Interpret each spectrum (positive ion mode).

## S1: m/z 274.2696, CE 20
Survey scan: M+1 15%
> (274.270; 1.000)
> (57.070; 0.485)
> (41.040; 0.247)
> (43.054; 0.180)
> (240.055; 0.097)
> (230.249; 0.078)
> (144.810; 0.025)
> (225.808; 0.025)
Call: Ion formula probably C16H36NO2+. Observed at 20.7 min.
Fragment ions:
41.040 C3H5+
43.054 C3H7+
57.070 C4H9+
230.249 C14H32NO+ loss of C2H4O
274.270 precursor

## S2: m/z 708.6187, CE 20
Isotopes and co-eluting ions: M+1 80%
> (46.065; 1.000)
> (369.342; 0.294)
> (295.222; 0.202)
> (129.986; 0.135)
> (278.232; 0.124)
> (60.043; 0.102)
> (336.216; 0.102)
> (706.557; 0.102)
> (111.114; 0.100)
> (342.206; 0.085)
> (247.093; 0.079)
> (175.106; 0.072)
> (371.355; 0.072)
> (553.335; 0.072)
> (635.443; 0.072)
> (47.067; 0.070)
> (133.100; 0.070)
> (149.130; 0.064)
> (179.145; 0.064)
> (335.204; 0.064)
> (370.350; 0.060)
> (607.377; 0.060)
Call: Fragments with one fitting formula: 60.043 C2H6NO+, 46.065 C2H8N+. Observed at 20.6 min.

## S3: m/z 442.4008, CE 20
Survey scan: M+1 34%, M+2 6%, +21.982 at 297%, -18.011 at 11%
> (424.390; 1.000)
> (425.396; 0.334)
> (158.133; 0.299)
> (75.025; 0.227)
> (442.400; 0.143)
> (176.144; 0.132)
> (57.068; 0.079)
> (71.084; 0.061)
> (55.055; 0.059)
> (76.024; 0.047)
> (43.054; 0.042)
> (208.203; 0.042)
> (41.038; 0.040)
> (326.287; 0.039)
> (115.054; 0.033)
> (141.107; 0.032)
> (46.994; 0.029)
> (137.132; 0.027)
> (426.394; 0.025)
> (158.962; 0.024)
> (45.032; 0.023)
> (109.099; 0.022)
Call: Tentative formulas, best first: C30H52NO+ (score 0.91, explains 60%). Top candidate: [M+H]+ of C30H51NO. Under C30H52NO+: fragments: 424.390 C30H50N+, 208.203 C14H26N+, 176.144 C12H18N+, 71.084 C5H11+, 55.055 C4H7+, 43.054 C3H7+, 41.038 C3H5+. Losses from the precursor: H2O to 424.390. Observed at 20.7 min.

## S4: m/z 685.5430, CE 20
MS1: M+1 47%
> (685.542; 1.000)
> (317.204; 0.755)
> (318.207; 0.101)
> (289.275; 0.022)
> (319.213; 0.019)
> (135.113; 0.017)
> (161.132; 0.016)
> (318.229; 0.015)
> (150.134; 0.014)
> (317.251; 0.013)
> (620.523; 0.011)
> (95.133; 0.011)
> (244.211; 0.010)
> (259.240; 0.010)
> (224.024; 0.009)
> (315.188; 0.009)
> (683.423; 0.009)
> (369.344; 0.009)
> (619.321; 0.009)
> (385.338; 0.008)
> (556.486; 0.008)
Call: Ion C45H74NaO3+, likely [M+Na]+ of C45H74O3; structure open. Observed at 20.6 min.
Fragment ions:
317.204 C18H30NaO3+
685.542 precursor

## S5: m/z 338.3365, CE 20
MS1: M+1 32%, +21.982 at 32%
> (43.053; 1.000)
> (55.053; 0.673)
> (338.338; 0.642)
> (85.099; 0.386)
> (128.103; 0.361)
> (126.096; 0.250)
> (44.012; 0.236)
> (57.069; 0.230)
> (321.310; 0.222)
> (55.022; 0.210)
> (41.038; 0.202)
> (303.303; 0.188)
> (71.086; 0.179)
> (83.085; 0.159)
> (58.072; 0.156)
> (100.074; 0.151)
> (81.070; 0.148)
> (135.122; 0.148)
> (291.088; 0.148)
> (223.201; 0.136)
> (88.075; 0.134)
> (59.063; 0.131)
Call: Ion C22H44NO+, likely [M+H]+ of C22H43NO; structure open. This scan alone may not settle the call. Observed at 20.6 min.
Fragment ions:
41.038 C3H5+
43.053 C3H7+
44.012 CH2NO+
55.053 C4H7+
57.069 C4H9+
71.086 C5H11+
81.070 C6H9+
83.085 C6H11+
88.075 C4H10NO+
100.074 C5H10NO+
303.303 C22H39+ loss of H2O + NH3
321.310 C22H41O+ loss of NH3
338.338 precursor

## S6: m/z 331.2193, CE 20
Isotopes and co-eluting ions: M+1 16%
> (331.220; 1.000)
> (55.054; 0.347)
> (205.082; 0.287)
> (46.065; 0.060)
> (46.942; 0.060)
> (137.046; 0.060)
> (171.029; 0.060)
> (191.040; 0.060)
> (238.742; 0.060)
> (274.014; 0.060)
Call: Tentative formulas, best first: C16H31N2O5+ (score 0.38, explains 65%). Fragments with one fitting formula: 55.054 C4H7+, 46.065 C2H8N+. Observed at 20.7 min.

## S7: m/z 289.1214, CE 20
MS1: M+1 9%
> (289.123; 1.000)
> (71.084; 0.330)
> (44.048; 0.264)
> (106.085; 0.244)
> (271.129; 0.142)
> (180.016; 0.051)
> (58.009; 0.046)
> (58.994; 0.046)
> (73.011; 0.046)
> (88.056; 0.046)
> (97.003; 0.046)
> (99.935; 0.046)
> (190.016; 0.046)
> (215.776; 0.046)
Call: Fragments with one fitting formula: 106.085 C4H12NO2+, 71.084 C5H11+, 44.048 C2H6N+. Observed at 20.7 min.

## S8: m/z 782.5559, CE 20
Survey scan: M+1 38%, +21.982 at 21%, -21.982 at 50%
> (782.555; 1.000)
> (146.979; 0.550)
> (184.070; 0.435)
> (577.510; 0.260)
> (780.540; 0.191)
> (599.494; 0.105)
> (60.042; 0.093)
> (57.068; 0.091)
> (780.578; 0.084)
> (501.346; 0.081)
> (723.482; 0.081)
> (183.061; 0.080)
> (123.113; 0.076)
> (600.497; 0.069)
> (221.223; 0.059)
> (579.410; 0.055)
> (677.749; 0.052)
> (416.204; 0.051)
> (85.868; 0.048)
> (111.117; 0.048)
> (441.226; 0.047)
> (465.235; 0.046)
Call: Losses from the precursor: C3H9N to 723.482. Fragments with one fitting formula: 111.117 C8H15+, 60.042 C2H6NO+, 57.068 C4H9+. Observed at 20.6 min.

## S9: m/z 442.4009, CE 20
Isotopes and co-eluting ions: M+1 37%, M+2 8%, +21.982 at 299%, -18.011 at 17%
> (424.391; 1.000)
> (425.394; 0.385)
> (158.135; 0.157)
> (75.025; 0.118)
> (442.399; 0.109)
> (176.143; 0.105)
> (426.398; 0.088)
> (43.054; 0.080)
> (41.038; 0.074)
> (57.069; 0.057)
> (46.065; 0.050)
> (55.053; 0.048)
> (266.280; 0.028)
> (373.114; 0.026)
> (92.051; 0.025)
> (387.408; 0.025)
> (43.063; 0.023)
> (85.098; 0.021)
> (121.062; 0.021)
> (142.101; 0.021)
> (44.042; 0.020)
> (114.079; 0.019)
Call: Losses from the precursor: H2O to 424.391. Fragments with one fitting formula: 57.069 C4H9+, 46.065 C2H8N+, 43.054 C3H7+, 41.038 C3H5+. Observed at 20.6 min.

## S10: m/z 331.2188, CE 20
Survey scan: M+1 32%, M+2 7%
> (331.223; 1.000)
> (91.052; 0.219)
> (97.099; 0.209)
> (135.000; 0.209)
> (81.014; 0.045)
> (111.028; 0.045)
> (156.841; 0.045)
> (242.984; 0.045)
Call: Tentative formulas, best first: C20H31N2S+ (score 0.15, explains 72%). Fragments with one fitting formula: 97.099 C7H13+. Observed at 20.6 min.

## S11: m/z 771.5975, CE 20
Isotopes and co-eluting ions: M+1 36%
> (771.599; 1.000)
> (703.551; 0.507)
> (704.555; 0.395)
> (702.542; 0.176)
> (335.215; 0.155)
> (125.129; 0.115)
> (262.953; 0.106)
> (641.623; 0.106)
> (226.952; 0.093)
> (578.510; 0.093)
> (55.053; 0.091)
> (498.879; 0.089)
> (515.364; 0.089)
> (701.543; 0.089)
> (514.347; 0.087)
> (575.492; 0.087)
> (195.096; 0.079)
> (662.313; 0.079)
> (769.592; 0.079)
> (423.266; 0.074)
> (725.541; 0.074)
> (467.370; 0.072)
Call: Fragments with one fitting formula: 55.053 C4H7+. Observed at 20.7 min.

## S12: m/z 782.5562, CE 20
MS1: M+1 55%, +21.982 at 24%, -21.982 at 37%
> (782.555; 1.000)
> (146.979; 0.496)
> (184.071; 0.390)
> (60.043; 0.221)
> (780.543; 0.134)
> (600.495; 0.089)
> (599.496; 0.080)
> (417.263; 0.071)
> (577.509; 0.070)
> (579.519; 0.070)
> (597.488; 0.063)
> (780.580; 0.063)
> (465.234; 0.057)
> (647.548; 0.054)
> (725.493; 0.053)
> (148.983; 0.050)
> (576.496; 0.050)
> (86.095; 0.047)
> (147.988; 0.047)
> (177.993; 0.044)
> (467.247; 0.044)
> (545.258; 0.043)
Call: Ion formula probably C42H80NNaO8P+. What was isolated is the M+2 isotope of that ion. Observed at 20.6 min.

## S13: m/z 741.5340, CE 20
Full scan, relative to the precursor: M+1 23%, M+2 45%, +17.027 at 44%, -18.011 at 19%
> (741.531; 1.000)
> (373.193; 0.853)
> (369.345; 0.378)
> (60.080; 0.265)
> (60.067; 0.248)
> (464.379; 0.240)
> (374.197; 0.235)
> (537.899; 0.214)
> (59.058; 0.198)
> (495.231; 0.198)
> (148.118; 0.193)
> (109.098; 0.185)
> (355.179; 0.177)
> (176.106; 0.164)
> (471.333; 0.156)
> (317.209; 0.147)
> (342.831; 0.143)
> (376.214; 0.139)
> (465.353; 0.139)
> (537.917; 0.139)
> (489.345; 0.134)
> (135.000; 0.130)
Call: Ion formula probably C42H78O8P+. Another ion of the same compound would help confirm this. Observed at 20.6 min.

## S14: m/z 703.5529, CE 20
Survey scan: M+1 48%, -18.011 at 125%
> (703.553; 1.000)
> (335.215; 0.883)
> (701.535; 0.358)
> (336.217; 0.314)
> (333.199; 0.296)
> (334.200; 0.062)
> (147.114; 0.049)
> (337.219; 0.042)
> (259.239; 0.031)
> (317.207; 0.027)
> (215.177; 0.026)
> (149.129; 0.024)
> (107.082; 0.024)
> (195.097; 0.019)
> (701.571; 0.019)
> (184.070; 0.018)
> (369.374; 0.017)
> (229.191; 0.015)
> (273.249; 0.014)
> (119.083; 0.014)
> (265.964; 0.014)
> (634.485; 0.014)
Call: Ion C45H76NaO4+, likely [M+Na]+ of C45H76O4; structure open. This scan alone may not settle the call. Observed at 20.6 min.
Fragment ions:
333.199 C18H30NaO4+
335.215 C18H32NaO4+
703.553 precursor

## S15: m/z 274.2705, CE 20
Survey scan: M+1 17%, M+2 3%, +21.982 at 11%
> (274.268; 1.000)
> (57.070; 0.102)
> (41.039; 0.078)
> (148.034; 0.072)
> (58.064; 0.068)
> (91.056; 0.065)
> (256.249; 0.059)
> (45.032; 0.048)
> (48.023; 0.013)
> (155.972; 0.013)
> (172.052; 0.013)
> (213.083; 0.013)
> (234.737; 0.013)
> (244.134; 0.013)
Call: Fragments with one fitting formula: 58.064 C3H8N+, 57.070 C4H9+, 45.032 C2H5O+, 41.039 C3H5+. Observed at 20.7 min.

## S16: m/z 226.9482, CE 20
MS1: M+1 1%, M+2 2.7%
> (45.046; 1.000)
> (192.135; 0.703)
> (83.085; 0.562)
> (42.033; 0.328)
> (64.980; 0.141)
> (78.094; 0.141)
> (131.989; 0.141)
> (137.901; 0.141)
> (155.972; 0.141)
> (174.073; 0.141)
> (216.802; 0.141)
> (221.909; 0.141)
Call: No confident match or formula. Observed at 20.6 min.

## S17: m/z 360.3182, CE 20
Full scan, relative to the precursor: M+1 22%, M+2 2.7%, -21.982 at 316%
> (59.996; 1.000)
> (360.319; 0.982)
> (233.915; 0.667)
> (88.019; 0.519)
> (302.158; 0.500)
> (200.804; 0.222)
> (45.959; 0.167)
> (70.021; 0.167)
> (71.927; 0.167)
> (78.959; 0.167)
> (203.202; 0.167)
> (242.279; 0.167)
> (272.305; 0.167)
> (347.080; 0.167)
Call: The ion is C22H43NNaO+. Another ion of the same compound would help confirm this. Observed at 20.6 min.

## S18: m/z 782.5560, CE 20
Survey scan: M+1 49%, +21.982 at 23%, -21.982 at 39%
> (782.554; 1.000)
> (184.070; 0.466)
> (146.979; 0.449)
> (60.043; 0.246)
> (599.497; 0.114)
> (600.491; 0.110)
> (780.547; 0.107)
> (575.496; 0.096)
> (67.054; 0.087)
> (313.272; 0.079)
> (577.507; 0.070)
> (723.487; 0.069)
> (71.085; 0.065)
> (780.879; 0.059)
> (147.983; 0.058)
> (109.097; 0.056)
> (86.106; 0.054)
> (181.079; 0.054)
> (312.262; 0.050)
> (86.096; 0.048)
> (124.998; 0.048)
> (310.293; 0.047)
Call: Ion formula probably C42H80NNaO8P+. What was isolated is the M+2 isotope of that ion. Observed at 20.6 min.

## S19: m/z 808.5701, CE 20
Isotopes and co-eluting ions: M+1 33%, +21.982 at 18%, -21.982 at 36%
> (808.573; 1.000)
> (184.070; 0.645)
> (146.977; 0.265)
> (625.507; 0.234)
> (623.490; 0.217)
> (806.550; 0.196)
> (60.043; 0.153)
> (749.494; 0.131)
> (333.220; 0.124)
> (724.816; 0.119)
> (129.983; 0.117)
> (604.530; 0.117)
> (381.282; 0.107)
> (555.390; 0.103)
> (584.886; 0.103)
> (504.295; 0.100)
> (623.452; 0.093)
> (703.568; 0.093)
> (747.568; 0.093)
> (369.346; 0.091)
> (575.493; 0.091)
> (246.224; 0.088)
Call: Ion formula probably C44H84NNaO8P+. Another ion of the same compound would help confirm this. Observed at 20.7 min.
Fragment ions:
60.043 C2H6NO+
808.573 precursor

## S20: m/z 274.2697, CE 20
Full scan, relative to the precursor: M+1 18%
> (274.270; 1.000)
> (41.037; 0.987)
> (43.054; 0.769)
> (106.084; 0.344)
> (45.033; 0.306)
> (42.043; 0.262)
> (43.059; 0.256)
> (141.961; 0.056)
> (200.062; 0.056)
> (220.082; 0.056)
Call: The ion is C16H36NO2+. This scan alone may not settle the call. Observed at 20.6 min.
Fragment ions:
41.037 C3H5+
43.054 C3H7+
45.033 C2H5O+
274.270 precursor

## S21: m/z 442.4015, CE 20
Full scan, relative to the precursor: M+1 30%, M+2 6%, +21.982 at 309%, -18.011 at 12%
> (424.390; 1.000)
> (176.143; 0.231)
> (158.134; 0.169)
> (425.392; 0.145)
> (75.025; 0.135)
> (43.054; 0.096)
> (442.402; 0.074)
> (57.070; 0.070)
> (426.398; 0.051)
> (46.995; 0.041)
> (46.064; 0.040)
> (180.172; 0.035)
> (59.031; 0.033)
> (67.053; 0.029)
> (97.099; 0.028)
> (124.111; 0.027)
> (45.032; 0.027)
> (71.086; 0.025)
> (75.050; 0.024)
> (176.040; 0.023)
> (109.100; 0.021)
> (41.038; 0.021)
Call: Tentative formulas, best first: C30H52NO+ (score 0.88, explains 62%). Top candidate: [M+H]+ of C30H51NO. Under C30H52NO+: main product ions: 424.390 C30H50N+, 176.143 C12H18N+, 57.070 C4H9+, 43.054 C3H7+. Losses from the precursor: H2O to 424.390. Observed at 20.6 min.

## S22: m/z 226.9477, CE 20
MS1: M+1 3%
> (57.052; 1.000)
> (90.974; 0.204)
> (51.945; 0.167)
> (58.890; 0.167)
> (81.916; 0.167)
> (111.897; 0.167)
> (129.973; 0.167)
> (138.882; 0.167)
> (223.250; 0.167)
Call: Likely inorganic or metal-containing ion. Observed at 20.6 min.

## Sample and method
Organism or sample type: Homo sapiens
Instrument: Bruker TIMS tof MS
Preparation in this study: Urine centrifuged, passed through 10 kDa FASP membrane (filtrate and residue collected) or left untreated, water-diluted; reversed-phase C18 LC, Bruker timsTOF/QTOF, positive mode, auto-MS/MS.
Sample: extract: untreated raw urine; material: urine; chromatography: Reversed phase; Bruker Intensity Solo 1.8 C18-2 (2.1 × 100 mm 1.8 μm 90 Å); sample source: Urine; factor: Metabolite peak Area
Study: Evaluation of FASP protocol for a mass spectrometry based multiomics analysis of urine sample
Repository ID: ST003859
